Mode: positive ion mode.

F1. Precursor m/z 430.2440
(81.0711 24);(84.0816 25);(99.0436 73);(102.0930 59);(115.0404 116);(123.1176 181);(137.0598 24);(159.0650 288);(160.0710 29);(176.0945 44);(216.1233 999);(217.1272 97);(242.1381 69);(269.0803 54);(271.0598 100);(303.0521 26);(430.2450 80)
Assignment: Low-mass fragments fit 123.1176 C9H15+, 115.0404 C5H7O3+. Retention 3.5 min.

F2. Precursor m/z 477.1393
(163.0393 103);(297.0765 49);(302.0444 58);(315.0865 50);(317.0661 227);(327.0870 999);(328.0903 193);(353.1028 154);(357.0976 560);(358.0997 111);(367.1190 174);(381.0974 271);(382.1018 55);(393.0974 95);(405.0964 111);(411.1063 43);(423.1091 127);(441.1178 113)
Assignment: Likely COc1cc(-c2cc(=O)c3c(O)c(C4OC(CO)C(O)C(O)C4O)c(OC)cc3o2)ccc1O or a close isomer (C23H24O11, [M+H]+). Confidence 0.81. Retention 3.5 min.
Peak assignments: 423.1091 = C23H19O8+; 393.0974 = C22H17O7+; 381.0974 = C21H17O7+; 367.1190 = C21H19O6+; 357.0976 = C19H17O7+; 353.1028 = C20H17O6+; 327.0870 = C18H15O6+; 317.0661 = C16H13O7+; 297.0765 = C17H13O5+; 163.0393 = C9H7O3+

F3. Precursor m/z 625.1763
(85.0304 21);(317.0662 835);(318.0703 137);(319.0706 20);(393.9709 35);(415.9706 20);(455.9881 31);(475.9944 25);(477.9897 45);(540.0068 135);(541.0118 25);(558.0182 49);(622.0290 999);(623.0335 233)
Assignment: Composition C28H33O16+; not identified further. Some main peaks are unassigned, so the spectrum may be mixed. Retention 3.6 min.

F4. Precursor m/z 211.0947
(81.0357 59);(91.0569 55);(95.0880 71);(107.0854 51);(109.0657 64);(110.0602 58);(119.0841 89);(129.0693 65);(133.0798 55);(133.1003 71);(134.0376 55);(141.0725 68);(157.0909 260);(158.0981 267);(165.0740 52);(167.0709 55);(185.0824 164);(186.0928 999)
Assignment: Low-mass fragments fit 107.0854 C8H11+. Retention 3.6 min.

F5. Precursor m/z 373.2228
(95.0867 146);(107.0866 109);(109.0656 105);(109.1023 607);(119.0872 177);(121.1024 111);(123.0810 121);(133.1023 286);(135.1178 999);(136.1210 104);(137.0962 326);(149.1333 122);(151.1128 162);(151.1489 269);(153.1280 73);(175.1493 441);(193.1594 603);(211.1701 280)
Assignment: C19H33O7+; most likely C19H32O7 as [M+H]+. No structure assigned. Likely class: Fatty Acyls. Confidence 0.97. Retention 3.6 min.
Peak assignments: 211.1701 = C13H23O2+; 193.1594 = C13H21O+; 175.1493 = C13H19+; 153.1280 = C10H17O+; 151.1489 = C11H19+; 151.1128 = C10H15O+; 149.1333 = C11H17+; 137.0962 = C9H13O+; 135.1178 = C10H15+; 133.1023 = C10H13+; 123.0810 = C8H11O+; 121.1024 = C9H13+; 119.0872 = C9H11+; 109.1023 = C8H13+; 109.0656 = C7H9O+; 107.0866 = C8H11+; 95.0867 = C7H11+
Chance of each structure for C19H32O7 [M+H]+: CC1=CC(=O)CC(C)(C)C1CCC(C)OC1OC(CO)C(O)C(O)C1O: 0.12; none of these: 0.88

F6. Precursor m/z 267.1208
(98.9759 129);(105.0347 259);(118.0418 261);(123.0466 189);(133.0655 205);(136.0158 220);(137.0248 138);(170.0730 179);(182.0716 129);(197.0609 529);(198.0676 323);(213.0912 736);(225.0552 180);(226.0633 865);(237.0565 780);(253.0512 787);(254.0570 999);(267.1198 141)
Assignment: Mass differences fit 3 H2O to 213.0912. Retention 3.8 min.

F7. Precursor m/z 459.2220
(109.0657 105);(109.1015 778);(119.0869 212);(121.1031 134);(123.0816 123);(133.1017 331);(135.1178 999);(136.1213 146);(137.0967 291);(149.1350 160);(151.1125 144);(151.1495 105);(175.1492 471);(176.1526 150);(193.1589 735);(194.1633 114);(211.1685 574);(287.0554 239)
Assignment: Tentatively CC1=CC(=O)CC(C)(C)C1CCC(C)OC1OC(COC(=O)CC(=O)O)C(O)C(O)C1O or a related isomer (C22H34O10, [M+H]+). Confidence 0.66. Retention 3.8 min.
Peak assignments: 193.1589 = C13H21O+; 175.1492 = C13H19+; 151.1495 = C11H19+; 151.1125 = C10H15O+; 137.0967 = C9H13O+; 135.1178 = C10H15+; 133.1017 = C10H13+; 123.0816 = C8H11O+; 119.0869 = C9H11+; 109.1015 = C8H13+; 109.0657 = C7H9O+
Chance of each structure for C22H34O10 [M+H]+: CC1=CC(=O)CC(C)(C)C1CCC(C)OC1OC(COC(=O)CC(=O)O)C(O)C(O)C1O: 0.66; none of these: 0.34

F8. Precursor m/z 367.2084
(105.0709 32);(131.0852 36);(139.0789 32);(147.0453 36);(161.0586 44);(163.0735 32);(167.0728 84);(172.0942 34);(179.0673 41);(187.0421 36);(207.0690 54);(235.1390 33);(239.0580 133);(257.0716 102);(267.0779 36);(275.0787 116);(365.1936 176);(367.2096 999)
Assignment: Ion formula probably C18H32NaO6+. This scan alone may not settle the call. Retention 3.9 min.

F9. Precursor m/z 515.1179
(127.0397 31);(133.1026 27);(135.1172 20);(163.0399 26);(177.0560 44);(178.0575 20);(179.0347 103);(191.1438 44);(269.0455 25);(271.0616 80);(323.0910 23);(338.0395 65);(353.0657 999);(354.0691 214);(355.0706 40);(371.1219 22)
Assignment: Mass differences fit C6H10O5 to 353.0657. Ranked ion formulas (unconfirmed): C19H24N4O11P+ (score 0.30, explains 97%). Retention 3.9 min.

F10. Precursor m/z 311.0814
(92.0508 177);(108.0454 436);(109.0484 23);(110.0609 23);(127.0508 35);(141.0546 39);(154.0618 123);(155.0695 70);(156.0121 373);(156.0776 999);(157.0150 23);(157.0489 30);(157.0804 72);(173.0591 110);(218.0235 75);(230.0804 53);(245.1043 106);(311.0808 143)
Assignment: Likely Sulfadimethoxine, COc1cc(NS(=O)(=O)c2ccc(N)cc2)nc(OC)n1 (C12H14N4O4S, [M+H]+). Confidence 0.79. Retention 3.9 min.
Peak assignments: 311.0808 = precursor; 245.1043 = C12H13N4O2+; 218.0235 = C6H8N3O4S+ (*S(=O)(=O)Nc1cc(OC)nc(OC)n1); 173.0591 = C9H7N3O+•; 156.0776 = C6H10N3O2+ (*Nc1cc(OC)nc(OC)n1); 156.0121 = C6H6NO2S+ (*S(=O)(=O)c1ccc(N)cc1); 154.0618 = C6H8N3O2+ (*Nc1cc(OC)nc(OC)n1); 108.0454 = C6H6NO+; 92.0508 = C6H6N+ (*c1ccc(N)cc1)
Chance of each structure for C12H14N4O4S [M+H]+: Sulfadimethoxine, COc1cc(NS(=O)(=O)c2ccc(N)cc2)nc(OC)n1: 0.79; sulphamoprine, COc1cc(OC)nc(NS(=O)(=O)c2ccc(N)cc2)n1: 0.09; Sulfadoxine, COc1ncnc(NS(=O)(=O)c2ccc(N)cc2)c1OC: 0.05; none of these: 0.07

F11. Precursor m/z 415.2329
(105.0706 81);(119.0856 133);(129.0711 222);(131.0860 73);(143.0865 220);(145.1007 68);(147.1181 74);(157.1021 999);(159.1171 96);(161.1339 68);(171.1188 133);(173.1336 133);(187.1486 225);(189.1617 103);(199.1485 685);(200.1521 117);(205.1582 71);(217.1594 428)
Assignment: C21H35O8+; most likely C21H34O8 as [M+H]+. No structure assigned. Confidence 0.82. Retention 4.0 min.
Peak assignments: 217.1594 = C15H21O+; 199.1485 = C15H19+; 187.1486 = C14H19+; 173.1336 = C13H17+; 171.1188 = C13H15+; 161.1339 = C12H17+; 159.1171 = C12H15+; 157.1021 = C12H13+; 147.1181 = C11H15+; 143.0865 = C11H11+; 131.0860 = C10H11+; 129.0711 = C10H9+; 119.0856 = C9H11+; 105.0706 = C8H9+

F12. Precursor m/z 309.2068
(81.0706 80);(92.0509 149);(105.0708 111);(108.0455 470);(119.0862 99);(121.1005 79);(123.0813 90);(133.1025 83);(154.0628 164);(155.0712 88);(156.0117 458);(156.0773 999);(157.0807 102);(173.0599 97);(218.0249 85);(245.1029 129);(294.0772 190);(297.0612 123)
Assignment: Ion formula probably C18H29O4+. This scan alone may not settle the call. Some main peaks are unassigned, so the spectrum may be mixed. Retention 4.0 min.

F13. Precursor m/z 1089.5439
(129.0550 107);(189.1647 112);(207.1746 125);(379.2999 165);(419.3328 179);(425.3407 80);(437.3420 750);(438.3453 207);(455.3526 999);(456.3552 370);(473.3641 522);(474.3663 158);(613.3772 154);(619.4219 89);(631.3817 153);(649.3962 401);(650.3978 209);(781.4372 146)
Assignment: Ion formula probably C53H85O23+. Another ion of the same compound would help confirm this. Confidence 0.58. Retention 4.0 min.
Peak assignments: 649.3962 = C36H57O10+; 619.4219 = C36H59O8+; 613.3772 = C36H53O8+; 473.3641 = C30H49O4+; 455.3526 = C30H47O3+; 437.3420 = C30H45O2+; 419.3328 = C30H43O+; 379.2999 = C27H39O+; 207.1746 = C14H23O+; 189.1647 = C14H21+; 129.0550 = C6H9O3+

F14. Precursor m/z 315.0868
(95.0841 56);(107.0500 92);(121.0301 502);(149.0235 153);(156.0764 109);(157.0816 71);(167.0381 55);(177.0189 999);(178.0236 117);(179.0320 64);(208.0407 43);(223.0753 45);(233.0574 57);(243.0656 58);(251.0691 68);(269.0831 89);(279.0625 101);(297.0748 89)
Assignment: C17H15O6+; most likely C17H14O6 as [M+H]+. No structure assigned. Confidence 0.79. Retention 4.0 min.
Peak assignments: 269.0831 = C16H13O4+; 243.0656 = C14H11O4+; 177.0189 = C9H5O4+; 149.0235 = C8H5O3+; 121.0301 = C7H5O2+; 107.0500 = C7H7O+

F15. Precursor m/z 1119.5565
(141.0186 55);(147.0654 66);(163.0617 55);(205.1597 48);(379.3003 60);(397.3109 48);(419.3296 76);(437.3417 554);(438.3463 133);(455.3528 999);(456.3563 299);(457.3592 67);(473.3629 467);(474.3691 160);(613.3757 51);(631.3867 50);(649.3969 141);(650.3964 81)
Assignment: Composition C54H87O24+; not identified further. This scan alone may not settle the call. Retention 4.1 min.

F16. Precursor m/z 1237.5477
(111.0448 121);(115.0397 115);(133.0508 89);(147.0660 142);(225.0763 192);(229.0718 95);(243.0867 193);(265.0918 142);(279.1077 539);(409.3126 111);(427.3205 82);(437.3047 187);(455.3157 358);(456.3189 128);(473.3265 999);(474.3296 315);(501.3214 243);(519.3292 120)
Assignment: C57H89O29+; most likely C57H88O29 as [M+H]+. No structure assigned. Retention 4.2 min.

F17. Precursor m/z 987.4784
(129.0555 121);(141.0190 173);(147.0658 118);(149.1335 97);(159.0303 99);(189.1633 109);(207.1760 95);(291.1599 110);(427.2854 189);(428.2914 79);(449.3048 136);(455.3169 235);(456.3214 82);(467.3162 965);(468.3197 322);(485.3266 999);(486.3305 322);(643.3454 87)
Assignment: C48H75O21+; most likely C48H74O21 as [M+H]+. No structure assigned. Confidence 0.89. Retention 4.2 min.
Peak assignments: 467.3162 = C30H43O4+; 455.3169 = C29H43O4+; 427.2854 = C27H39O4+; 291.1599 = C17H23O4+; 207.1760 = C14H23O+; 159.0303 = C6H7O5+; 149.1335 = C11H17+; 147.0658 = C6H11O4+; 141.0190 = C6H5O4+; 129.0555 = C6H9O3+

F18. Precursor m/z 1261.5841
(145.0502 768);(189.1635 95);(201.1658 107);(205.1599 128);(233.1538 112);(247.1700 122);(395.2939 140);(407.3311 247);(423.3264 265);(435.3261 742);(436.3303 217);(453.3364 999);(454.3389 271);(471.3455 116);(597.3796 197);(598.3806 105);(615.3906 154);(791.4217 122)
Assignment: Not annotated. Retention 4.3 min.

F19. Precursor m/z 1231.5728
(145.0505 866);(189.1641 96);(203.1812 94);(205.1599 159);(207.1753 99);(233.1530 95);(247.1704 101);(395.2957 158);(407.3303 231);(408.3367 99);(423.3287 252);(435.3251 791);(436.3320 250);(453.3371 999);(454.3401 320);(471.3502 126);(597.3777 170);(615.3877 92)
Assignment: Not annotated. Retention 4.3 min.

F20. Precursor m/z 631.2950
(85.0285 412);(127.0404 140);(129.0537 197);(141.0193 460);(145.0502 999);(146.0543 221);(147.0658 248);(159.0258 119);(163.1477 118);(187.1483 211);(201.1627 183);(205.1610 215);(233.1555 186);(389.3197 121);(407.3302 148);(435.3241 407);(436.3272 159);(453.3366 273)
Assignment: Low-mass fragments fit 141.0193 C6H5O4+, 127.0404 C6H7O3+, 85.0285 C4H5O2+. Retention 4.3 min.

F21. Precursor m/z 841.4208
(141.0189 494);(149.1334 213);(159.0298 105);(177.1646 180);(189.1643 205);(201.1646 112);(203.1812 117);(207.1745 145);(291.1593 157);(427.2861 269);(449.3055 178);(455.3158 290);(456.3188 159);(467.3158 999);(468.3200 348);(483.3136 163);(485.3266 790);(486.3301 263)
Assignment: Ion formula probably C42H65O17+. Retention 4.3 min.

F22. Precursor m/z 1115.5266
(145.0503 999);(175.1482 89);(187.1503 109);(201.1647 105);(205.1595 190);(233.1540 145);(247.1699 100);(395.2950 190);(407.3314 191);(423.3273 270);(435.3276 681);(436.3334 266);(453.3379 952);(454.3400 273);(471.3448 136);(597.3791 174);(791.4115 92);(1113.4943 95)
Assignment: Ion formula probably C54H83O24+. Confidence 0.74. Retention 4.3 min.
Peak assignments: 791.4115 = C38H63O17+; 453.3379 = C30H45O3+; 435.3276 = C30H43O2+; 423.3273 = C29H43O2+; 407.3314 = C29H43O+; 395.2950 = C27H39O2+; 247.1699 = C16H23O2+; 233.1540 = C15H21O2+; 205.1595 = C14H21O+; 201.1647 = C15H21+; 187.1503 = C14H19+; 145.0503 = C6H9O4+

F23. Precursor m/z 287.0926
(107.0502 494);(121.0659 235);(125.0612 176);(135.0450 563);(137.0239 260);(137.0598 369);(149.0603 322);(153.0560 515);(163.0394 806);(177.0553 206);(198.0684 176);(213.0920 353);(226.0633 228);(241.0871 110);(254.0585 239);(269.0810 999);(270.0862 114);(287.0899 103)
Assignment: Composition C16H15O5+; not identified further. Confidence 1.00. Retention 4.4 min.
Peak assignments: 287.0899 = precursor; 254.0585 = C15H10O4+•; 241.0871 = C15H13O3+; 226.0633 = C14H10O3+•; 213.0920 = C14H13O2+; 198.0684 = C13H10O2+•; 177.0553 = C10H9O3+; 163.0394 = C9H7O3+; 153.0560 = C8H9O3+; 149.0603 = C9H9O2+; 137.0598 = C8H9O2+; 137.0239 = C7H5O3+; 135.0450 = C8H7O2+; 125.0612 = C7H9O2+; 121.0659 = C8H9O+; 107.0502 = C7H7O+

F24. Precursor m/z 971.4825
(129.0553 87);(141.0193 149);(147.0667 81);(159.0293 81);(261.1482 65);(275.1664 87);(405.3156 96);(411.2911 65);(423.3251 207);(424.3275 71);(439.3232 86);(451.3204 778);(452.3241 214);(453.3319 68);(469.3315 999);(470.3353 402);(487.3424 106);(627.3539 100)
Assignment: Composition C48H75O20+; not identified further. This scan alone may not settle the call. Retention 4.4 min.

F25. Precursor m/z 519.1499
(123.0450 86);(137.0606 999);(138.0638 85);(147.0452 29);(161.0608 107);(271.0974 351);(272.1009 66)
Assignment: Likely 6'-Malonyl-3-Glu Medicarpin (NMR), COc1ccc2c(c1)OC1c3ccc(OC4OC(COC(=O)CC(=O)O)C(O)C(O)C4O)cc3OCC21 or a close isomer (C25H26O12, [M+H]+). Likely class: Isoflavonoids. Confidence 0.90. Retention 4.4 min.
Peak assignments: 271.0974 = C16H15O4+; 161.0608 = C10H9O2+; 137.0606 = C8H9O2+; 123.0450 = C7H7O2+
Chance of each structure for C25H26O12 [M+H]+: 6'-Malonyl-3-Glu Medicarpin (NMR), COc1ccc2c(c1)OC1c3ccc(OC4OC(COC(=O)CC(=O)O)C(O)C(O)C4O)cc3OCC21: 0.90; none of these: 0.10

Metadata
Sample origin: Ceratotherium simum simum
MS platform: maXis
Study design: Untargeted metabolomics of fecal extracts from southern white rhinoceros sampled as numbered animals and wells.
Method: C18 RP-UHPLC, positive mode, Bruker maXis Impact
Material: feces
Extract: methanol
Project: SD Zoo - TheWilds - Maxis
